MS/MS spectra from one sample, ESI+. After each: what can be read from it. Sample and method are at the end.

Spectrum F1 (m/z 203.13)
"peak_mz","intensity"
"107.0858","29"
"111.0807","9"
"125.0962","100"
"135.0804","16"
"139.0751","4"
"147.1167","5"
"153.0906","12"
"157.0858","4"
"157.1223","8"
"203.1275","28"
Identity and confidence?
Small ions: 135.0804 C9H11O+, 125.0962 C8H13O+, 111.0807 C7H11O+. tR 207 s.

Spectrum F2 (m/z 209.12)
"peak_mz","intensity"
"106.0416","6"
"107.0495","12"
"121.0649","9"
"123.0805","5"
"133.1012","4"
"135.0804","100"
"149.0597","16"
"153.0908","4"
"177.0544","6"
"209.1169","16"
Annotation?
Unknown. tR 207 s.

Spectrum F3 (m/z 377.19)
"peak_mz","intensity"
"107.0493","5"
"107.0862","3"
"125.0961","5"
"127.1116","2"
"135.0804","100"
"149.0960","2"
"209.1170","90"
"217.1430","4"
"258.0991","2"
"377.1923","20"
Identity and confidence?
Small ions: 135.0804 C9H11O+, 125.0961 C8H13O+, 107.0493 C7H7O+. tR 207 s.

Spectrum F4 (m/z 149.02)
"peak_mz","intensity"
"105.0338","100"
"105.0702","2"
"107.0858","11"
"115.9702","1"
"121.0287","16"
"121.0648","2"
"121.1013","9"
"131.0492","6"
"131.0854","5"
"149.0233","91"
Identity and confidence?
Unassigned. tR 208 s.

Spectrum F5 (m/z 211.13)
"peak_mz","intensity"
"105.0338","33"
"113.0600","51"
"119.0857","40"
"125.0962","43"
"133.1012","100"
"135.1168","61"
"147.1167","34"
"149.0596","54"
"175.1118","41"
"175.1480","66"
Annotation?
No annotation. tR 209 s.

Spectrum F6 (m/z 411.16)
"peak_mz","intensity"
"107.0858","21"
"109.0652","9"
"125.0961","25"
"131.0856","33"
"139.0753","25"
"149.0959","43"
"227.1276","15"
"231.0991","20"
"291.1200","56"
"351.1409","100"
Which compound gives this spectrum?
Small ions: 149.0959 C10H13O+, 131.0856 C10H11+, 125.0961 C8H13O+, 109.0652 C7H9O+, 107.0858 C8H11+. tR 209 s.

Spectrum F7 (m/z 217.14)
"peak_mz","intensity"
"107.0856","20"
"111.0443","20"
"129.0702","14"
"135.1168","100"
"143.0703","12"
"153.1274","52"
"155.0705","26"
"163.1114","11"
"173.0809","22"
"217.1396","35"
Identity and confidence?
Unknown. tR 210 s.

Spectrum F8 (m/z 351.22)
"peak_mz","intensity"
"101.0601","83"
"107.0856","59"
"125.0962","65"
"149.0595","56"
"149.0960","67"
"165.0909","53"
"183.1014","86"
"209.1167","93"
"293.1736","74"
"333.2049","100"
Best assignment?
Small ions: 149.0960 C10H13O+, 125.0962 C8H13O+, 107.0856 C8H11+, 101.0601 C5H9O2+. tR 211 s.

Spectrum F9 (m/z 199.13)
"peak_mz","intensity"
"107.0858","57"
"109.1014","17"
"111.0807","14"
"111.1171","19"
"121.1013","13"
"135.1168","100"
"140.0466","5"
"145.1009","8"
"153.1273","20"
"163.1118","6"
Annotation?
Not annotated. tR 211 s.

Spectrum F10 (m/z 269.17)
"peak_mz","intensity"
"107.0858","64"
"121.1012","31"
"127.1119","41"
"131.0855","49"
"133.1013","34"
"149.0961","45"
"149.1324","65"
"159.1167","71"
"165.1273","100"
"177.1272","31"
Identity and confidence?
Small ions: 165.1273 C11H17O+, 149.1324 C11H17+, 149.0961 C10H13O+, 133.1013 C10H13+, 127.1119 C8H15O+, 121.1012 C9H13+, 107.0858 C8H11+. tR 212 s.

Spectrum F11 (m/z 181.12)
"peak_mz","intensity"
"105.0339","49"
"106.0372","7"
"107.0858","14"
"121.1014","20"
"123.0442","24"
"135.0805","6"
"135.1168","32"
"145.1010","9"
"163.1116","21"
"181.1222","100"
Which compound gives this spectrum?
Small ions: 135.0805 C9H11O+, 107.0858 C8H11+. tR 212 s.

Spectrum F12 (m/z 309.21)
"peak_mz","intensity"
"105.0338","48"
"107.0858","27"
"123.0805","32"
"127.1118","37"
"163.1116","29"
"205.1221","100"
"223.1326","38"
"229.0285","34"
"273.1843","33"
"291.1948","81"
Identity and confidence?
Small ions: 107.0858 C8H11+. tR 213 s.

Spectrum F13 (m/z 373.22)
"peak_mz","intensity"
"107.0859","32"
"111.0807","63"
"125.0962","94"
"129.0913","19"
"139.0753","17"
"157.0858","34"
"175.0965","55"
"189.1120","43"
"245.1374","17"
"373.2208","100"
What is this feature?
Small ions: 157.0858 C8H13O3+, 129.0913 C7H13O2+, 125.0962 C8H13O+, 111.0807 C7H11O+, 107.0859 C8H11+. tR 213 s.

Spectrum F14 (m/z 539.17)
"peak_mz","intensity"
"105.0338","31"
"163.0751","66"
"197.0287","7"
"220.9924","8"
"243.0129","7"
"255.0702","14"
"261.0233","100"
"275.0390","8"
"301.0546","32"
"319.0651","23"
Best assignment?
Not annotated. tR 213 s.

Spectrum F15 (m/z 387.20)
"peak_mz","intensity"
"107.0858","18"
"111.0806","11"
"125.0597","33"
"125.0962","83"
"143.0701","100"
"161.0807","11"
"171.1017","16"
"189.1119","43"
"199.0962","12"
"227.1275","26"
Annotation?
Small ions: 171.1017 C9H15O3+, 143.0701 C7H11O3+, 125.0962 C8H13O+, 125.0597 C7H9O2+, 111.0806 C7H11O+, 107.0858 C8H11+. tR 214 s.

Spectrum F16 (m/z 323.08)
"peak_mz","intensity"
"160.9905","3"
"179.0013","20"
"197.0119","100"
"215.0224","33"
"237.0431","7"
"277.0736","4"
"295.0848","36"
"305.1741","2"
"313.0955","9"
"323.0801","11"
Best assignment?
Likely metal adduct ion. Confidence 0.71. tR 214 s.

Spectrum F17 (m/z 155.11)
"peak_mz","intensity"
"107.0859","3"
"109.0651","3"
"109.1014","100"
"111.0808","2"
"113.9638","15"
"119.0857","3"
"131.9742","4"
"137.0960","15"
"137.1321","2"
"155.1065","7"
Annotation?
No confident match or formula. tR 214 s.

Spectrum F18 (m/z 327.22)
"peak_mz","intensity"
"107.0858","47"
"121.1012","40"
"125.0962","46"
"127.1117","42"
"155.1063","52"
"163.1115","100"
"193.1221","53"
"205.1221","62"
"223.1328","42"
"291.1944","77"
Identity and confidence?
Small ions: 127.1117 C8H15O+, 125.0962 C8H13O+, 121.1012 C9H13+, 107.0858 C8H11+. tR 216 s.

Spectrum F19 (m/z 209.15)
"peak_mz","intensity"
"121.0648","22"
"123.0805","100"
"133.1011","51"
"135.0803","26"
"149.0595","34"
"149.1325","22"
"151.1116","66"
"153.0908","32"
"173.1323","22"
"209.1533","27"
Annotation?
Unassigned. tR 217 s.

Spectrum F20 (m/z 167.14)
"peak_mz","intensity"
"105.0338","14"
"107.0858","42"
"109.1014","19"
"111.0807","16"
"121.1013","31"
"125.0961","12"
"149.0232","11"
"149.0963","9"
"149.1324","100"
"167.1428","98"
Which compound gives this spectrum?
Small ions: 121.1013 C9H13+, 109.1014 C8H13+, 107.0858 C8H11+. tR 217 s.

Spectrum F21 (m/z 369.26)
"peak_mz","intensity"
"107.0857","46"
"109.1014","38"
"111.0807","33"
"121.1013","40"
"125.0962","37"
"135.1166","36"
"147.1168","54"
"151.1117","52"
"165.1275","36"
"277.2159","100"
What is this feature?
Small ions: 165.1275 C11H17O+, 151.1117 C10H15O+, 147.1168 C11H15+, 135.1166 C10H15+, 125.0962 C8H13O+, 121.1013 C9H13+, 111.0807 C7H11O+, 109.1014 C8H13+, 107.0857 C8H11+. tR 218 s.

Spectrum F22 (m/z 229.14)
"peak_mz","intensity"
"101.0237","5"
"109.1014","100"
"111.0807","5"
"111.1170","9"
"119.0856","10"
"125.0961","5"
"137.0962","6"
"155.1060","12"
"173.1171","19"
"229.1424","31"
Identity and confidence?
Small ions: 173.1171 C9H17O3+. tR 220 s.

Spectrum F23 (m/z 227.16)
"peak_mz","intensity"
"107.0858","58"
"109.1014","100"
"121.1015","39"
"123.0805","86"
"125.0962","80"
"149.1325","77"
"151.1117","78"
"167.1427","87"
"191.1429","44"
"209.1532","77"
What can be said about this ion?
Unknown. tR 220 s.

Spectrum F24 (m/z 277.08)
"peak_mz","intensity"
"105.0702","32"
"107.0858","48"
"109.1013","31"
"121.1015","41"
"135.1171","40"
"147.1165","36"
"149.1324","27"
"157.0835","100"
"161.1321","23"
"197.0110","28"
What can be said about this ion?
No confident match or formula. tR 220 s.

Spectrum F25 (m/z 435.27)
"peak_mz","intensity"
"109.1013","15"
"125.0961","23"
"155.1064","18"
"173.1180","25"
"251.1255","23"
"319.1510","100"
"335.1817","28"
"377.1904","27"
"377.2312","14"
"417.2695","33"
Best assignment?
Small ions: 173.1180 C9H17O3+, 155.1064 C9H15O2+, 125.0961 C8H13O+, 109.1013 C8H13+. tR 220 s.

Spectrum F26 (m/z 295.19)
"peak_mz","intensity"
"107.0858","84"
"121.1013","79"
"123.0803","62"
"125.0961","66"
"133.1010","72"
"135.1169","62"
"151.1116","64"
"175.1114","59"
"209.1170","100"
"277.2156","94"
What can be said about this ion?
Small ions: 151.1116 C10H15O+, 135.1169 C10H15+, 133.1010 C10H13+, 125.0961 C8H13O+, 123.0803 C8H11O+, 121.1013 C9H13+, 107.0858 C8H11+. tR 220 s.

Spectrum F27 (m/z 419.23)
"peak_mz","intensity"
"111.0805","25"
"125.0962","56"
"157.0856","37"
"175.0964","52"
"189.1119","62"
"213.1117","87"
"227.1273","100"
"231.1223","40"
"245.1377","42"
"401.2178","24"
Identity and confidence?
Small ions: 125.0962 C8H13O+, 111.0805 C7H11O+. tR 221 s.

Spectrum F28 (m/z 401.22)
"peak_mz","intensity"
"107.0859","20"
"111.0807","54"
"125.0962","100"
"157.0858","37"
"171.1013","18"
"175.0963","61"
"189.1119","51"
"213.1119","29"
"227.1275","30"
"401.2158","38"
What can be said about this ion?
Small ions: 157.0858 C8H13O3+, 125.0962 C8H13O+, 111.0807 C7H11O+, 107.0859 C8H11+. tR 221 s.

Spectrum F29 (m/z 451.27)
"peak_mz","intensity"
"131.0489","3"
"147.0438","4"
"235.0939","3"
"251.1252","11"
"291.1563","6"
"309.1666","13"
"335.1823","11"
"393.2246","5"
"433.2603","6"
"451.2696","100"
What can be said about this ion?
Not annotated. tR 222 s.

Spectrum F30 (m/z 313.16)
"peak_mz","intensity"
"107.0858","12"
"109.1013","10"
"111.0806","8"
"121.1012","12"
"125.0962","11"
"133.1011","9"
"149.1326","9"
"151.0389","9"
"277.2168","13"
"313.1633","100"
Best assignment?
Small ions: 149.1326 C11H17+, 125.0962 C8H13O+, 121.1012 C9H13+, 111.0806 C7H11O+, 109.1013 C8H13+, 107.0858 C8H11+. tR 222 s.

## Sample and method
The study covers: Homo sapiens, Felis catus
Mass spectrometer: qExactive
Method: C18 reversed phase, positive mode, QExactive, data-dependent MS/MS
Extract: 70% methanol swab extract
Title: Fermentation Festival Samples GNPS
Tags: Fermentation
